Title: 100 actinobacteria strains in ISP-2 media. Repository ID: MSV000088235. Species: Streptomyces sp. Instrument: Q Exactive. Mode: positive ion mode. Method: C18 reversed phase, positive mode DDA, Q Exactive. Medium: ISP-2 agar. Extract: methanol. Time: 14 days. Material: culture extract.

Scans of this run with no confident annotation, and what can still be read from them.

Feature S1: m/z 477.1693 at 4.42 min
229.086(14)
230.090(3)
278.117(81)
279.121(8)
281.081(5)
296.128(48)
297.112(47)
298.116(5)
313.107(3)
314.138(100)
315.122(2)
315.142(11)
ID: Candidate ion formulas, none certain: C23H29N2O7S+ 0.13.

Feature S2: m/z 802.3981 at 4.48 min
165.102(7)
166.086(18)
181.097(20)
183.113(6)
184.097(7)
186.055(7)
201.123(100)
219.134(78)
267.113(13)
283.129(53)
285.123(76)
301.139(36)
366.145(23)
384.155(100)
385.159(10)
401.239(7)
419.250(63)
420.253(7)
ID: Low-mass fragments fit 165.102 C9H13N2O+.

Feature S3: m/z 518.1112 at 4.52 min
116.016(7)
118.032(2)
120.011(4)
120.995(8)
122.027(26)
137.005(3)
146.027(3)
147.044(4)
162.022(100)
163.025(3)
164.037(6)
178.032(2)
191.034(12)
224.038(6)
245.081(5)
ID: Candidate ion formulas, none certain: C24H24NO10S+ 0.21.

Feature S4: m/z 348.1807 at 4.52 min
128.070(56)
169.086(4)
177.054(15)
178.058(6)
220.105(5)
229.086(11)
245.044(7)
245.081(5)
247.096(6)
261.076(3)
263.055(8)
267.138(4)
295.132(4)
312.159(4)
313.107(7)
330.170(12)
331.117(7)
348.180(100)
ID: Best ion formula, uncertain: C19H26NO5+. Estimated probability 0.60.
Peak assignments: 348.180 = C19H26NO5+ (precursor); 330.170 = C19H24NO4+ loss of H2O; 312.159 = C19H22NO3+ loss of 2 H2O; 295.132 = C19H19O3+ loss of 2 H2O + NH3; 267.138 = C18H19O2+ loss of CH7NO3; 261.076 = C14H13O5+ loss of C5H13N; 247.096 = C14H15O4+; 245.081 = C14H13O4+; 229.086 = C14H13O3+; 177.054 = C10H9O3+; 169.086 = C9H13O3+; 128.070 = C6H10NO2+

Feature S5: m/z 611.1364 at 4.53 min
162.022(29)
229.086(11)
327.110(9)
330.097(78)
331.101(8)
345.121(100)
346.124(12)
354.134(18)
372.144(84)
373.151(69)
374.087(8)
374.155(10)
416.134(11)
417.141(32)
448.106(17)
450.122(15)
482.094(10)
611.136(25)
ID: Not annotated.

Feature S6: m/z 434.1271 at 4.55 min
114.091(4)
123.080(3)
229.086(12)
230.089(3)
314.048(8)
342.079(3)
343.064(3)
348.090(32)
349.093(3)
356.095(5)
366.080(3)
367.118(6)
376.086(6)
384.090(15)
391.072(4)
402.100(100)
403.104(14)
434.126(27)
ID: Best ion formula, uncertain: C21H24NO7S+. This ion alone may not settle the call. Estimated probability 0.66.
Peak assignments: 434.126 = C21H24NO7S+ (precursor); 402.100 = C20H20NO6S+ loss of CH4O; 384.090 = C20H18NO5S+ loss of CH6O2; 376.086 = C18H18NO6S+ loss of C3H6O; 367.118 = C21H19O6+ loss of H5NOS; 356.095 = C19H18NO4S+ loss of C2H6O3; 348.090 = C17H18NO5S+ loss of C4H6O2; 314.048 = C16H12NO4S+; 229.086 = C14H13O3+

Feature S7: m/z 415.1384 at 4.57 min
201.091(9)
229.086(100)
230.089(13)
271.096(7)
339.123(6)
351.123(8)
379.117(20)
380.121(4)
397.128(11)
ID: Best ion formula, uncertain: C22H23O8+. Estimated probability 0.82.
Peak assignments: 397.128 = C22H21O7+ loss of H2O; 379.117 = C22H19O6+ loss of 2 H2O; 351.123 = C21H19O5+ loss of CH2O2 + H2O; 339.123 = C20H19O5+ loss of C2H4O3; 271.096 = C16H15O4+; 229.086 = C14H13O3+; 201.091 = C13H13O2+

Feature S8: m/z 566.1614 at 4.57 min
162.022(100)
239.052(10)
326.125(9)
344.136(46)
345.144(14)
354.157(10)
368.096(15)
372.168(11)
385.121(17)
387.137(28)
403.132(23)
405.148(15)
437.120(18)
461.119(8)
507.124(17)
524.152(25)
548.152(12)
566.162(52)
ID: Mass differences fit H2O to 548.152, C2H2O to 524.152, C5H7NO3 to 437.120. Candidate ion formulas, none certain: C25H32N3O8S2+ 0.57. Top candidate: [M+H]+ of C25H31N3O8S2. If C25H32N3O8S2+: fragment formulas: 548.152 C25H30N3O7S2+, 524.152 C23H30N3O7S2+, 507.124 C23H27N2O7S2+, 461.119 C22H25N2O5S2+, 437.120 C20H25N2O5S2+, 405.148 C20H25N2O5S+, 403.132 C20H23N2O5S+, 387.137 C20H23N2O4S+, 385.121 C20H21N2O4S+, 162.022 C5H8NO3S+.

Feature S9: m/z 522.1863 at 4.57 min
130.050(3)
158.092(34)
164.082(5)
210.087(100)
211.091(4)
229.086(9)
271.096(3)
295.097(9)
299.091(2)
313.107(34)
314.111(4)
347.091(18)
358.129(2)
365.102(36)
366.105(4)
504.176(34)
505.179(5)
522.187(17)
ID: Mass differences fit H2O to 504.176. Candidate ion formulas, none certain: C27H28N3O8+ 0.55. Top candidate: [M+H]+ of C27H27N3O8. If C27H28N3O8+: peaks explained: 504.176 C27H26N3O7+, 365.102 C21H17O6+, 347.091 C21H15O5+, 313.107 C18H17O5+, 295.097 C18H15O4+, 229.086 C14H13O3+, 210.087 C9H12N3O3+, 164.082 C8H10N3O+, 158.092 C6H12N3O2+.

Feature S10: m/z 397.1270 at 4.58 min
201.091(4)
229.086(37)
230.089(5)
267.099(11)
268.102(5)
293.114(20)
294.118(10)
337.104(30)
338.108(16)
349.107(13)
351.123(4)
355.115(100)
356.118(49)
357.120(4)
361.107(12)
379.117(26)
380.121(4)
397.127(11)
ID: Best ion formula, uncertain: C22H21O7+. This ion alone may not settle the call.

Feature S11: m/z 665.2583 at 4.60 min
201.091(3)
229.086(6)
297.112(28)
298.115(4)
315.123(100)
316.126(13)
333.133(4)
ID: Best ion formula, uncertain: C36H41O12+. This ion alone may not settle the call. Estimated probability 0.70.
Peak assignments: 333.133 = C18H21O6+; 315.123 = C18H19O5+; 297.112 = C18H17O4+; 229.086 = C14H13O3+

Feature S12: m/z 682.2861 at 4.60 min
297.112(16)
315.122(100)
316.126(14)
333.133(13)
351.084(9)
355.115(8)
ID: Best ion formula, uncertain: C36H44NO12+. This ion alone may not settle the call. Estimated probability 0.70.
Peak assignments: 333.133 = C18H21O6+; 315.122 = C18H19O5+; 297.112 = C18H17O4+

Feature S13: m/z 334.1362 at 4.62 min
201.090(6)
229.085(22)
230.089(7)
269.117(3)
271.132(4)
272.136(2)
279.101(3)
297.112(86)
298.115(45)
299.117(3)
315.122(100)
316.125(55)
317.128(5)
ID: C18H21O6+; most likely C18H20O6 as [M+H]+. No structure assigned. What was isolated is the M+1 isotope of that ion. Estimated probability 0.76.

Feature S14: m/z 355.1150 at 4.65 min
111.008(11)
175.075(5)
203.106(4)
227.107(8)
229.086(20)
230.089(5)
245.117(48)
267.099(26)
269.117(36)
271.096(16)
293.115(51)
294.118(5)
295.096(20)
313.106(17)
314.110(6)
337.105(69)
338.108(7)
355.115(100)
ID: Best ion formula, uncertain: C18H20NaO6+. Estimated probability 0.88.
Peak assignments: 355.115 = C18H20NaO6+ (precursor); 337.105 = C18H18NaO5+ loss of H2O; 313.106 = C18H17O5+ loss of H3NaO; 295.096 = C18H15O4+ loss of H5NaO2; 293.115 = C17H18NaO3+ loss of CH2O3; 271.096 = C16H15O4+ loss of C2H5NaO2; 269.117 = C17H17O3+ loss of CH3NaO3; 267.099 = C15H16NaO3+ loss of C3H4O3; 245.117 = C15H17O3+; 229.086 = C14H13O3+; 227.107 = C15H15O2+; 203.106 = C13H15O2+; 175.075 = C11H11O2+; 111.008 = C5H3O3+

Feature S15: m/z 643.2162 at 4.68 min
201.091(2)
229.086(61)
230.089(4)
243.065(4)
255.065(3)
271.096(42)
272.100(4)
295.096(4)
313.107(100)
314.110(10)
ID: Best ion formula, uncertain: C36H35O11+. This ion alone may not settle the call. Estimated probability 0.90.
Peak assignments: 313.107 = C18H17O5+; 295.096 = C18H15O4+; 271.096 = C16H15O4+; 229.086 = C14H13O3+
